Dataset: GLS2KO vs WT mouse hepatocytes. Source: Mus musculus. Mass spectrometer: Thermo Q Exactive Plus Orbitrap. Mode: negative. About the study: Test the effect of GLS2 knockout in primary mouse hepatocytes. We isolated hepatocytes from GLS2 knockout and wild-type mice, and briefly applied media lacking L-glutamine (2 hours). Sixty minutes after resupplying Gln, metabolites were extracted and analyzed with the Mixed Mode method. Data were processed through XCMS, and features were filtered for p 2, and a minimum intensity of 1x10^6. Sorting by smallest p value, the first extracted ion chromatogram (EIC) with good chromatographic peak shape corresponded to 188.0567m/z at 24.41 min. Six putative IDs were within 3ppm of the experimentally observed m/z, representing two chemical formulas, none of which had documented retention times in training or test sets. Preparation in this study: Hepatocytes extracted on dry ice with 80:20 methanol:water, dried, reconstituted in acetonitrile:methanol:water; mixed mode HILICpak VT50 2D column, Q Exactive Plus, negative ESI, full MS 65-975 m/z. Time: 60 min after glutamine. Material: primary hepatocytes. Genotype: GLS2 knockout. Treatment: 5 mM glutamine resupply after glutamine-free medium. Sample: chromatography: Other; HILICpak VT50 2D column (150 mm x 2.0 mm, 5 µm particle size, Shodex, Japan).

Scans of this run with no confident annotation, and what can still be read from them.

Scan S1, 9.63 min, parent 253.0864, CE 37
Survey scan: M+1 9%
106.981 100 = C2H3O3S- (loss of C6H14N2O2)
79.958 49
253.086 19 = C8H17N2O5S- precursor
126.905 18
Annotation?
Ion formula probably C8H17N2O5S-. Estimated probability 0.53.

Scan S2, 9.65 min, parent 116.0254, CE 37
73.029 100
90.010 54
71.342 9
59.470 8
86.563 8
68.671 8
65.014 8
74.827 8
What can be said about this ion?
Ion formula probably C6H2N3-. Some main peaks are unassigned, so the spectrum may be mixed. The spectrum may be mixed.

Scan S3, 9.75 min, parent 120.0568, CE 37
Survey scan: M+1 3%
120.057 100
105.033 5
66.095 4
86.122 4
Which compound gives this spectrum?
Ion C6H6N3-, likely [M-H]- of C6H7N3; structure open.

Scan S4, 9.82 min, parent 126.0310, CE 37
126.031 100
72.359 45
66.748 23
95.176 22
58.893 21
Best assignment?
Ion formula probably C4H4N3O2-. This ion alone may not settle the call. The spectrum may be mixed.

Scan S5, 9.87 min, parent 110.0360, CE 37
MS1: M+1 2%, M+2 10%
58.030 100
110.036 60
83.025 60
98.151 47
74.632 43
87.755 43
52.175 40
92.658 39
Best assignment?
Ion C4H4N3O-, likely [M-H]- of C4H5N3O; structure open.

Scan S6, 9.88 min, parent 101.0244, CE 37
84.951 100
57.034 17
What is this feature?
Ion C4H5O3-, likely [M-H]- of C4H6O3; structure open. The spectrum may be mixed.

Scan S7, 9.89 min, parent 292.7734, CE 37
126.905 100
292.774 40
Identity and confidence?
Reads as inorganic or metal-containing ion. Estimated probability 0.65.

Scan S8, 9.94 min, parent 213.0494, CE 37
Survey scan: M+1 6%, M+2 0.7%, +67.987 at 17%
145.062 100 = C5H9N2O3- (loss of CHNaO2)
127.051 18 = C5H7N2O2- (loss of CH3NaO3)
128.036 6 = C5H6NO3- (loss of CH4NNaO2)
Best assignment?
Likely Glutamine, NC(=O)CCC(N)C(=O)O (C5H10N2O3, [M-H+HCOONa]-). This ion alone may not settle the call. Estimated probability 0.73.

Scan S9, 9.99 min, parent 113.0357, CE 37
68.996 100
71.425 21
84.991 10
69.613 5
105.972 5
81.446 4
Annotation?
Ion C4H5N2O2-, likely [M-H]- of C4H6N2O2; structure open. Some main peaks are unassigned, so the spectrum may be mixed. The spectrum may be mixed.

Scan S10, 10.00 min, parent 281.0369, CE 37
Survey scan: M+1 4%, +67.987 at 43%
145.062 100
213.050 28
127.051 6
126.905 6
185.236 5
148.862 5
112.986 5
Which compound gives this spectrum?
No confident match or formula.

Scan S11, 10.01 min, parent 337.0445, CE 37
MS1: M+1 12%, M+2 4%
111.020 100 = C4H3N2O2-
110.985 64 = CH4O4P-
337.046 52 = C10H14N2O9P- precursor
78.959 36 = O3P-
152.996 13 = C3H6O5P- (loss of C7H8N2O4)
294.040 12
225.016 4 = C6H10O7P- (loss of C4H4N2O2)
Which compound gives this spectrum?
[M-H]- of C10H15N2O9P; a weak lead is COP(=O)(O)OCC1OC(n2ccc(=O)[nH]c2=O)C(O)C1O or something close to it. Likely class: Pyrimidine nucleotides. Estimated probability 0.53.
Structure candidates for C10H15N2O9P [M-H]-, most likely first: COP(=O)(O)OCC1OC(n2ccc(=O)[nH]c2=O)C(O)C1O: 0.40 | not listed: 0.60

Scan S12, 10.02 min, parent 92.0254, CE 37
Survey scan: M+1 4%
65.014 100 = C3HN2- (loss of HCN)
92.025 18 = C4H2N3- precursor
Which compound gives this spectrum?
Composition C4H2N3-; not identified further. Possibly formed in the source. Estimated probability 1.00.

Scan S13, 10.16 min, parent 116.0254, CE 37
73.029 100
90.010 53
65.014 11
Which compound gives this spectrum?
Ion formula probably C6H2N3-. Some main peaks are unassigned, so the spectrum may be mixed. The spectrum may be mixed.

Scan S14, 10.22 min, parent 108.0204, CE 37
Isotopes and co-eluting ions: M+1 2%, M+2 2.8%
90.010 100 = C4N3- (loss of H2O)
108.021 14 = C4H2N3O- precursor
66.035 12
79.980 7
62.906 6
68.001 6
What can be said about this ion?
Ion C4H2N3O-, likely [M-H]- of C4H3N3O; structure open. Estimated probability 0.79.

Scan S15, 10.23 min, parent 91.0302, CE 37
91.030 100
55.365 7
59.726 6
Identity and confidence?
Composition C5H3N2-; not identified further. This ion alone may not settle the call. The spectrum may be mixed.
